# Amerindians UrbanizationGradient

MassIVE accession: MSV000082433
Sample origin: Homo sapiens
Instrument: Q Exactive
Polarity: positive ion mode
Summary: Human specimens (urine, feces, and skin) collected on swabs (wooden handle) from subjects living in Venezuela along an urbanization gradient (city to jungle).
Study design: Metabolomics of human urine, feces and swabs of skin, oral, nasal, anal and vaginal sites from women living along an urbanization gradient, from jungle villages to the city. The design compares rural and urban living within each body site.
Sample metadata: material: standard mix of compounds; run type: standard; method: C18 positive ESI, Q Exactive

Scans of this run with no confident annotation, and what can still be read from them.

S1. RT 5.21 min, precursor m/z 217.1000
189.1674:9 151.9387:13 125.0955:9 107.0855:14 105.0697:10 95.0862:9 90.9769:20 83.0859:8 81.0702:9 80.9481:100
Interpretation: By mass alone: 107.0855 C8H11+, 95.0862 C7H11+, 83.0859 C6H11+, 81.0702 C6H9+.

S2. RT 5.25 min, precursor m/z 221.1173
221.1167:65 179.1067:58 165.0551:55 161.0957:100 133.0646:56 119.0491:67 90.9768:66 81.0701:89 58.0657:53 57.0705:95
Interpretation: C13H17O3+; most likely C13H16O3 as [M+H]+. No structure assigned. Estimated probability 0.84.
Peak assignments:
221.1167 C13H17O3+ (precursor)
179.1067 C11H15O2+ (loss of C2H2O)
165.0551 C9H9O3+ (loss of C4H8)
161.0957 C11H13O+ (loss of C2H4O2)
133.0646 C9H9O+ (loss of C4H8O2)
119.0491 C8H7O+
81.0701 C6H9+
57.0705 C4H9+

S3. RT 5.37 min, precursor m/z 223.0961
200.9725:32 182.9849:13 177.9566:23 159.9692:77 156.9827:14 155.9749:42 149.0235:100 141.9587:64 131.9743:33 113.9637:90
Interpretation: [M+H]+ of C12H14O4; probably Diethyl phthalate, CCOC(=O)c1ccccc1C(=O)OCC or a near isomer. Much of the strong signal is not assigned to this ion.
